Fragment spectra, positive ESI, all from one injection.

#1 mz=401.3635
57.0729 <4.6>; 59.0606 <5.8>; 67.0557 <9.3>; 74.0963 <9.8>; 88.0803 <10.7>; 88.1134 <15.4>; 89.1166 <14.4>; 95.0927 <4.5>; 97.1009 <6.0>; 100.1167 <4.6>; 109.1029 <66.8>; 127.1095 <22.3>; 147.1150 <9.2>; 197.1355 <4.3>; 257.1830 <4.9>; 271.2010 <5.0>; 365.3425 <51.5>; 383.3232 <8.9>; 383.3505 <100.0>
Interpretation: Ion formula probably C24H49O4+. Another ion of the same compound would help confirm this. It comes off at 3.6 min.
Peaks: 97.1009 C7H13+; 365.3425 C24H45O2+ (2 H2O lost); 383.3505 C24H47O3+ (H2O lost)

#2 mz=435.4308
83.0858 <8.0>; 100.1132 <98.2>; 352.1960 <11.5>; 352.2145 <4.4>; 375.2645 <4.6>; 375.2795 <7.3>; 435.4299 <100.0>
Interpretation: Ion formula probably C28H55N2O+. A better scan would help confirm this. It comes off at 3.7 min.
Peaks: 83.0858 C6H11+; 100.1132 C6H14N+; 435.4299 C28H55N2O+ (precursor)

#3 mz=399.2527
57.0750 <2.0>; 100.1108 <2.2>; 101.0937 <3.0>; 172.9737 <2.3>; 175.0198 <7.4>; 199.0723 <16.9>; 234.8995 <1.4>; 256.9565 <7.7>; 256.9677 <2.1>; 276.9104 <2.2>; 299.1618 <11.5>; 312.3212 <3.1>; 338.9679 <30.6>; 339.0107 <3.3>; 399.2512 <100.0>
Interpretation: Tentatively Tri(butoxyethyl)phosphate, CCCCOCCOP(=O)(OCCOCCCC)OCCOCCCC (C18H39O7P, [M+H]+). It comes off at 3.7 min.

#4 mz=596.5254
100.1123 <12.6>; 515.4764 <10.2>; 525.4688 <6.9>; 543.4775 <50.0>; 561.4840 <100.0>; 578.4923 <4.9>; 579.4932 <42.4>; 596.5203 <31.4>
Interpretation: Ion formula probably C36H70NO5+. The call may need more than this one scan. It comes off at 3.5 min.

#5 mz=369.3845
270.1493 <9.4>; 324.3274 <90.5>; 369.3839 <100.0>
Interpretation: Precursor loses C2H7N to 324.3274. Formula candidates: C23H49N2O+ (score 0.37, explains 45%). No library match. It comes off at 3.6 min.

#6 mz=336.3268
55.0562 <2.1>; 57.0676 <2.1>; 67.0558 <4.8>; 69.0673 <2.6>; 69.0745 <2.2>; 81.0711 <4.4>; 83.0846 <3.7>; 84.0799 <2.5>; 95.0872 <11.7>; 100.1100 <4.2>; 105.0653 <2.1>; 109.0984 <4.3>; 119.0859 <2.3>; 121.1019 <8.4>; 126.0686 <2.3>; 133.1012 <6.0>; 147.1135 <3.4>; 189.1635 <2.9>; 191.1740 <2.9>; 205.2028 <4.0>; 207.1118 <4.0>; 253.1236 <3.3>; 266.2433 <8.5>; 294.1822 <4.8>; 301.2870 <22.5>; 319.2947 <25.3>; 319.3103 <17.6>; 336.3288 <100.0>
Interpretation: Ion formula probably C22H42NO+. It comes off at 3.7 min.

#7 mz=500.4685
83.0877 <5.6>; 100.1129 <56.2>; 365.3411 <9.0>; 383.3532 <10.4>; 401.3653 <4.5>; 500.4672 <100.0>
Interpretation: Formula candidates: C30H62NO4+ (score 0.69, explains 64%). Assuming C30H62NO4+: fragments: 401.3653 C24H49O4+, 383.3532 C24H47O3+, 100.1129 C6H14N+. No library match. It comes off at 3.6 min.

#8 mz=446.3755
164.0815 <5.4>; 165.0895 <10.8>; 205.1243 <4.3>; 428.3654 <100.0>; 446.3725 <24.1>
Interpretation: Precursor loses H2O to 428.3654. Formula candidates: C27H48N3O2+ (score 0.24, explains 74%). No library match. It comes off at 3.6 min.

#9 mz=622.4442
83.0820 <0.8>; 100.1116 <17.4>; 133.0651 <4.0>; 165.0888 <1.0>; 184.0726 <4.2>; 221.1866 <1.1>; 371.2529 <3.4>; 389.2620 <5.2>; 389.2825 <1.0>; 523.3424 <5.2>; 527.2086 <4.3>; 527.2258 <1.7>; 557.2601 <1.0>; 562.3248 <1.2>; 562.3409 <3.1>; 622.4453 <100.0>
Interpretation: Ion formula probably C32H65NO8P+. Class: Glycerophospholipids. A better scan would help confirm this. It comes off at 3.7 min.
Peaks: 100.1116 C6H14N+; 133.0651 C9H9O+; 184.0726 C5H15NO4P+; 389.2825 C21H42O4P+; 523.3424 C26H52O8P+ (C6H13N lost); 622.4453 C32H65NO8P+ (precursor)

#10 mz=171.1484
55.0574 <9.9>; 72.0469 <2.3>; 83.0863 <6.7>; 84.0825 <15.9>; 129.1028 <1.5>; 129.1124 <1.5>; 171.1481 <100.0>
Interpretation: Composition C9H19N2O+; not identified further. A better scan would help confirm this. It comes off at 3.7 min.

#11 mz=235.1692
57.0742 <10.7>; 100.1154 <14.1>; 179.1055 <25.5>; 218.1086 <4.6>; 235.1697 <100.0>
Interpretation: Ion formula probably C15H23O2+. A better scan would help confirm this. It comes off at 3.6 min.

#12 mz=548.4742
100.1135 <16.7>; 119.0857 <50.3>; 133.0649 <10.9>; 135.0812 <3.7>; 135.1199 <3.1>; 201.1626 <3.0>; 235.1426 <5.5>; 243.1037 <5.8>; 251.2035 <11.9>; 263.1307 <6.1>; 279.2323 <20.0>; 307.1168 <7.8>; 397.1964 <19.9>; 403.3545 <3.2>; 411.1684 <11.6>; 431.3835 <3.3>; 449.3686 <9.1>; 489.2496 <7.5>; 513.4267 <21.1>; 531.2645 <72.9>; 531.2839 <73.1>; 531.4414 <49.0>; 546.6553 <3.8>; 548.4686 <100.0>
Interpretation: By mass alone: 119.0857 C9H11+, 100.1135 C6H14N+. Formula: undetermined. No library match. It comes off at 3.5 min.

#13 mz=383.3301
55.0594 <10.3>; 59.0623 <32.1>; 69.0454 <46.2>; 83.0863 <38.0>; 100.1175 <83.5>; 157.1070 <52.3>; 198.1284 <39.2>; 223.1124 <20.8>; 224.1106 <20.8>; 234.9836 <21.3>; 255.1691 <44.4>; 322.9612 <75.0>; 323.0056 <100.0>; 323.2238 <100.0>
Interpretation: By mass alone: 83.0863 C6H11+, 69.0454 C3H5N2+. Formula: undetermined. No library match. It comes off at 3.7 min.

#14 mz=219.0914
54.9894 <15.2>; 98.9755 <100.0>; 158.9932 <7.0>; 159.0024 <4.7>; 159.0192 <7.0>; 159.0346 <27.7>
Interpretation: Likely metal adduct ion. It comes off at 3.6 min.

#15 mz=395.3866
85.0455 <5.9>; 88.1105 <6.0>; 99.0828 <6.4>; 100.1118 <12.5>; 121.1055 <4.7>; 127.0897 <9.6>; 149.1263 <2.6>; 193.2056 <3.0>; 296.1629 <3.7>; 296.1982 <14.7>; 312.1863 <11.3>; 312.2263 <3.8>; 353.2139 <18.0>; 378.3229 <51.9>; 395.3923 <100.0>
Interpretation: Composition C26H51O2+; not identified further. A better scan would help confirm this. It comes off at 3.7 min.

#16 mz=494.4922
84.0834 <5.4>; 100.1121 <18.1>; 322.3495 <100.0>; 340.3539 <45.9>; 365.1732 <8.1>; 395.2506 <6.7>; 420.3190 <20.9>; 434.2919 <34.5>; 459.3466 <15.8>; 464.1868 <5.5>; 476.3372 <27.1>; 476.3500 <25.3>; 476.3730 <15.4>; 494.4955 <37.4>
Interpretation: Ion formula probably C32H64NO2+. A better scan would help confirm this. It comes off at 3.7 min.

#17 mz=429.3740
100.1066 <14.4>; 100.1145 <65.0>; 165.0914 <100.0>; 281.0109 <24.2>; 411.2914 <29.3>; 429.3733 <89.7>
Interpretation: Composition C29H49O2+; not identified further. A better scan would help confirm this. It comes off at 3.6 min.

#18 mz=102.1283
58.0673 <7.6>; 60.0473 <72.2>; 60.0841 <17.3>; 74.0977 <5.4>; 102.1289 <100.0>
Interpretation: Ion formula probably C6H16N+. It comes off at 3.6 min.

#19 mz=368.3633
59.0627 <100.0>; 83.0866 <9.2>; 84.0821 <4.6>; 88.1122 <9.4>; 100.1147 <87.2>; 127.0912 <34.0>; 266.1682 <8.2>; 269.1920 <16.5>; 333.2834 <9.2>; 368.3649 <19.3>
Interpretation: By mass alone: 88.1122 C5H14N+, 83.0866 C6H11+. Formula: undetermined. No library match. It comes off at 3.6 min.

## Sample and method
Source: Homo sapiens
Run details: clinical group: scleroderma with PAH; treatment: rest; material: plasma; method: reversed-phase LC-MS, positive mode, QTOF
Title: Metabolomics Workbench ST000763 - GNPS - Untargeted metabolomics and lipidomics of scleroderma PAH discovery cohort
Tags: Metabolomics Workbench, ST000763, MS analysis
